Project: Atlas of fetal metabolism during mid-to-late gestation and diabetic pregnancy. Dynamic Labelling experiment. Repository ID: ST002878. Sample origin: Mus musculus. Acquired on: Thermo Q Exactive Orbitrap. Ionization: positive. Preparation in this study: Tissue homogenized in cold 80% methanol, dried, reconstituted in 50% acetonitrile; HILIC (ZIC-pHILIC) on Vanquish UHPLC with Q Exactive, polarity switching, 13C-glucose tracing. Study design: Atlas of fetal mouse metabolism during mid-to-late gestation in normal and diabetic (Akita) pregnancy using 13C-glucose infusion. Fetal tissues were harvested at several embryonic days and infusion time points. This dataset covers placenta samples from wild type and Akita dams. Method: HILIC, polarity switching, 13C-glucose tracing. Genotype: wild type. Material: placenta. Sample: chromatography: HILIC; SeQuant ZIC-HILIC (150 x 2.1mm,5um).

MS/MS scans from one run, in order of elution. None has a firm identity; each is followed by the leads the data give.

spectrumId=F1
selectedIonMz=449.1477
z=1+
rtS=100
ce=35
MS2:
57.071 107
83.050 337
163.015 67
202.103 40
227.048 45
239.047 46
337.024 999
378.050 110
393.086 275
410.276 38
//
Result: Best ion formula, uncertain: C19H31O8P2+. (p = 0.72).
Structure candidates for C19H30O8P2 [M+H]+, most likely first: 51% CC(C)(C)c1ccc(OP2(=O)OCC3(COP(=O)(O)OC3)CO2)c(C(C)(C)C)c1 | 49% something else
Peaks: 393.086 = C15H23O8P2+ (loss of C4H8) | 337.024 = C11H15O8P2+ (loss of C8H16) | 239.047 = C11H12O4P+ | 163.015 = C5H8O4P+ | 83.050 = C5H7O+ | 57.071 = C4H9+

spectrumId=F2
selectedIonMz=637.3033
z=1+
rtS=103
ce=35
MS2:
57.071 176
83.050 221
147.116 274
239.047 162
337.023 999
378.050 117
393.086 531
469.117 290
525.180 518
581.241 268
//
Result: C33H51O8P2+; most likely C33H50O8P2 as [M+H]+. No structure assigned. (p = 0.77).
Structure candidates for C33H50O8P2 [M+H]+, most likely first: 48% CC(C)(C)c1ccc(OP2(=O)OCC3(CO2)COP(=O)(Oc2ccc(C(C)(C)C)cc2C(C)(C)C)OC3)c(C(C)(C)C)c1 | 52% something else
Peaks: 581.241 = C29H43O8P2+ (loss of C4H8) | 525.180 = C25H35O8P2+ (loss of C8H16) | 469.117 = C21H27O8P2+ (loss of C12H24) | 393.086 = C15H23O8P2+ | 337.023 = C11H15O8P2+ | 239.047 = C11H12O4P+ | 147.116 = C11H15+ | 83.050 = C5H7O+ | 57.071 = C4H9+

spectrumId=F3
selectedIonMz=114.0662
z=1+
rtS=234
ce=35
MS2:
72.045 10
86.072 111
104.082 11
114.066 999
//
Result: [M+H]+ of C4H7N3O, probably Creatinine, CN1CC(=O)NC1=N. (p = 0.71).
Structure candidates, most likely first: 71% Creatinine, CN1CC(=O)NC1=N as [M+H]+ | 5% Creatine, CN(CC(=O)O)C(=N)N as [M+H-H2O]+ | 24% something else
Peaks: 114.066 = precursor | 86.072 = C3H8N3+ (loss of CO) | 72.045 = C3H6NO+ (loss of CH2N2)

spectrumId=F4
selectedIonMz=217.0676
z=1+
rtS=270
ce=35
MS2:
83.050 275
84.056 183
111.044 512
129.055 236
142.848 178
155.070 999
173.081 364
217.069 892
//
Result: Best ion formula, uncertain: C7H14NaO6+. This spectrum alone may not be enough to confirm it.

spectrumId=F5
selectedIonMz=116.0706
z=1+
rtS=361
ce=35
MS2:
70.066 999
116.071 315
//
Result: [M+H]+ of C5H9NO2, probably Proline, O=C(O)C1CCCN1. Likely class: Carboxylic acids and derivatives. This scan alone may not settle the call. (p = 0.85).
Structure candidates for C5H9NO2 [M+H]+, most likely first: 85% Proline, O=C(O)C1CCCN1 | 15% something else
Peaks: 116.071 = precursor | 70.066 = C4H8N+ pyrrolinium (proline/pyrrolidine immonium)

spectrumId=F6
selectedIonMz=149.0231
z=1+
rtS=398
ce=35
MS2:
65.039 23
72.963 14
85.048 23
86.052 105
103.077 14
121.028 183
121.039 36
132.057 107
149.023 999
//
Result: Composition C8H5O3+; not identified further.

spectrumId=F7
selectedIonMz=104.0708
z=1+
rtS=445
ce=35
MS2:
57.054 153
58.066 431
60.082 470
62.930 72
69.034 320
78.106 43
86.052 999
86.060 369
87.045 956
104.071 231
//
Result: C4H10NO2+; most likely C4H9NO2 as [M+H]+. No structure assigned. (p = 0.84) The spectrum may be mixed.
Structure candidates for C4H9NO2 [M+H]+, most likely first: 46% gamma-Aminobutyric acid, NCCCC(=O)O | 4% 3-Aminobutanoic acid, CC(N)CC(=O)O | 50% something else
Peaks: 104.071 = precursor | 87.045 = C4H7O2+ (loss of NH3) | 86.060 = C4H8NO+ (loss of H2O) | 69.034 = C4H5O+ (loss of H2O + NH3) | 60.082 = C3H10N+ (loss of CO2) | 58.066 = C3H8N+ (loss of CH2O2)

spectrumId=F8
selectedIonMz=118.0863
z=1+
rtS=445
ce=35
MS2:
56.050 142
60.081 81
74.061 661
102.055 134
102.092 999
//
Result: Composition C5H12NO2+; not identified further.

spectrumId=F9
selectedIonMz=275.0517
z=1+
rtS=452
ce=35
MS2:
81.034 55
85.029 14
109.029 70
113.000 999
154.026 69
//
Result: Tentatively COP(=O)(O)OC1C(O)C(O)C(O)C(O)C1O or a related isomer (C7H15O9P, [M+H]+). (p = 0.51).
Structure candidates for C7H15O9P [M+H]+, most likely first: 38% COP(=O)(O)OC1C(O)C(O)C(O)C(O)C1O | 62% something else
Peaks: 113.000 = CH6O4P+ (loss of C6H10O5) | 109.029 = C6H5O2+ (loss of CH11O7P) | 81.034 = C5H5O+ (loss of C2H11O8P)

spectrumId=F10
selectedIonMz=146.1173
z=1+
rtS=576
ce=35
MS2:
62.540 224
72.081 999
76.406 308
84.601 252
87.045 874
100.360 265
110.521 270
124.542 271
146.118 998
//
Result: Composition C7H16NO2+; not identified further. This scan alone may not settle the call. (p = 0.97) The spectrum may be mixed.
Peaks: 146.118 = precursor | 87.045 = C4H7O2+ (loss of C3H9N) | 72.081 = C4H10N+ (loss of C3H6O2)

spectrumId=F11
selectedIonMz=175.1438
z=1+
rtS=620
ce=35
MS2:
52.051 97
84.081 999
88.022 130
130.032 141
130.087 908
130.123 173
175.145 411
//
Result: C8H19N2O2+; most likely C8H18N2O2 as [M+H]+. No structure assigned. Likely class: Carboxylic acids and derivatives. (p = 0.81).
Structure candidates for C8H18N2O2 [M+H]+, most likely first: 38% N6,N6-Dimethyllysine, CN(C)CCCCC(N)C(=O)O | 5% 2-amino-6-(ethylamino)hexanoic acid, CCNCCCCC(N)C(=O)O | 57% something else
Peaks: 175.145 = precursor | 130.123 = C7H16NO+ (loss of CH3NO) | 130.087 = C6H12NO2+ (loss of C2H7N) | 84.081 = C5H10N+ (loss of C3H9NO2)

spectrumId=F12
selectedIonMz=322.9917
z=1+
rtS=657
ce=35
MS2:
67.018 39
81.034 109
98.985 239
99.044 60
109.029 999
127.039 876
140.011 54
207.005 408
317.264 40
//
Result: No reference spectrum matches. Ranked ion formulas (unconfirmed): C11H9NaO8P+, score 0.25. Fragments with one fitting formula: 109.029 C6H5O2+, 99.044 C5H7O2+, 81.034 C5H5O+.

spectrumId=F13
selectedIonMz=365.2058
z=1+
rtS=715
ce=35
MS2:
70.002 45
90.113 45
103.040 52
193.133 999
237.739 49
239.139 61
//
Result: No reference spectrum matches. Ranked ion formulas (unconfirmed): C19H29N2O5+, score 0.85. The first would be C19H28N2O5 as [M+H]+. Assuming C19H29N2O5+: peaks explained: 239.139 C12H19N2O3+, 193.133 C11H17N2O+, 103.040 C4H7O3+.

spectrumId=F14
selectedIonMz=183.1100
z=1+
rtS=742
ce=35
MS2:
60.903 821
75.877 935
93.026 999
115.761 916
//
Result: Composition C7H16N2NaO2+; not identified further. Another ion of the same compound would help confirm this. Some main peaks are unassigned, so the spectrum may be mixed.

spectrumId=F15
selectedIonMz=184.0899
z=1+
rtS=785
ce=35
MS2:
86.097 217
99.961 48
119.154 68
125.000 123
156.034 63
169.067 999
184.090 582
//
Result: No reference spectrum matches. Ranked ion formulas (unconfirmed): C8H14N3S+, score 0.41.
